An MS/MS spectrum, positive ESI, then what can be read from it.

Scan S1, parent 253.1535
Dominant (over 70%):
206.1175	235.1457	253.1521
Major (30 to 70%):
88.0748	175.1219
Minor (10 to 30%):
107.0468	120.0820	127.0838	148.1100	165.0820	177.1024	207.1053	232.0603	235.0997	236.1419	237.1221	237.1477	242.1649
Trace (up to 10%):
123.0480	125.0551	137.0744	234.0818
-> Best ion formula, uncertain: C13H21N2O3+. A better scan would help confirm this. RT 0.6 min.

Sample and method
Organism or sample type: Homo sapiens
Mass spectrometer: maXis
This injection: material: feces
Title: Danone fermentation study
